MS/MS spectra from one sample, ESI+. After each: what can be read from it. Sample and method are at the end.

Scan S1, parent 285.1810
1. 59.0361,3
2. 70.0655,4 "C4H8N+"
3. 101.0597,16 "C5H9O2+"
4. 108.0809,5 "C7H10N+"
5. 168.1021,7 "C9H14NO2+"
6. 177.1711,3
7. 186.0912,4 "C12H12NO+ loss of C2H13NO3"
8. 285.1799,100 "precursor"
Call: Likely formula C14H24N2O4 ([M+H]+, ion C14H25N2O4+). A better scan would help confirm this. Confidence 0.76. Elutes at 2.3 min.

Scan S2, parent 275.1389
1. 70.0654,100 "C4H8N+"
2. 84.0812,8 "C5H10N+"
3. 143.0422,6
4. 176.0705,11 "C10H10NO2+ loss of C5H9NO"
5. 275.1406,10 "precursor"
Call: Likely formula C15H18N2O3 ([M+H]+, ion C15H19N2O3+). Confidence 0.71. Elutes at 2.3 min.

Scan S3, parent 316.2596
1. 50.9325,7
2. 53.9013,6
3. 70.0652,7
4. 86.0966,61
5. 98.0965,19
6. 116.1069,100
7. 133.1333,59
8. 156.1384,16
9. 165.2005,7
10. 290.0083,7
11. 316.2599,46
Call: Candidate ion formulas, none certain: C16H34N3O3+ 0.65. The first would be C16H33N3O3 as [M+H]+. If C16H34N3O3+: peaks explained: 156.1384 C9H18NO+, 133.1333 C6H17N2O+, 116.1069 C6H14NO+, 98.0965 C6H12N+, 86.0966 C5H12N+, 70.0652 C4H8N+. Elutes at 2.4 min.

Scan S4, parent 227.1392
1. 54.9138,2
2. 55.0547,4 "C4H7+"
3. 69.0338,3
4. 86.0601,4
5. 86.0965,13 "C5H12N+"
6. 97.0285,13 "C5H5O2+"
7. 101.0595,4 "C5H9O2+"
8. 114.0549,5 "C5H8NO2+"
9. 126.0550,6 "C6H8NO2+"
10. 129.0661,12 "C5H9N2O2+ loss of C6H10O"
11. 156.1384,4 "C9H18NO+ loss of C2HNO2"
12. 157.0608,100 "C6H9N2O3+ loss of C5H10"
Call: Likely pentobarbital, CCCC(C)C1(CC)C(=O)NC(=O)NC1=O (C11H18N2O3, [M+H]+). Confidence 0.75. Elutes at 2.4 min.
Candidates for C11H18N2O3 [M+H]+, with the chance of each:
  pentobarbital, CCCC(C)C1(CC)C(=O)NC(=O)NC1=O (75%)
  5-ethyl-5-pentan-3-yl-1,3-diazinane-2,4,6-trione, CCC(CC)C1(CC)C(=O)NC(=O)NC1=O (5%)
  not listed (20%)

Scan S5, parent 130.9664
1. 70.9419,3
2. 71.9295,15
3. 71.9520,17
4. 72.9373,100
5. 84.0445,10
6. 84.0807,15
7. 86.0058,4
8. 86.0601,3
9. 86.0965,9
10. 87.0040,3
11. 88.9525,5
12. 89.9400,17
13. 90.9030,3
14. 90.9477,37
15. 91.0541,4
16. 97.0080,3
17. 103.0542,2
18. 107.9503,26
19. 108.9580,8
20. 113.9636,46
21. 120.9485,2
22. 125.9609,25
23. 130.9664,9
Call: Reads as inorganic or metal-containing ion. Confidence 0.80. Elutes at 2.4 min.

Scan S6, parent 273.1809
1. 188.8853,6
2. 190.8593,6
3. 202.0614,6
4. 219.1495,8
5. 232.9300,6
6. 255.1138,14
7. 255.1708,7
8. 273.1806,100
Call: Ion formula probably C13H25N2O4+. A better scan would help confirm this. Elutes at 2.4 min.

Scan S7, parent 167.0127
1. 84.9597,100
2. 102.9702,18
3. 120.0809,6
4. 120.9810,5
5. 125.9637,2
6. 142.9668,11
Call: Likely calcium adduct ion: CaC5H7N2O2+. Confidence 0.86. Elutes at 2.5 min.

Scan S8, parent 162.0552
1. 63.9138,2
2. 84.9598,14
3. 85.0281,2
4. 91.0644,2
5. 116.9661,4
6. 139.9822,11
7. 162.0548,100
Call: Ion formula probably C9H8NO2+. A better scan would help confirm this. Elutes at 2.5 min.

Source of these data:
Source: Rattus
MS platform: Q Exactive
Preparation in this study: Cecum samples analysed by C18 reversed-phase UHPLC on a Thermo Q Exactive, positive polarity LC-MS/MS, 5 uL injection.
Material: cecum
Method: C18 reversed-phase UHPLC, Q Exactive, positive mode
Project: SEED - Rat Cecum
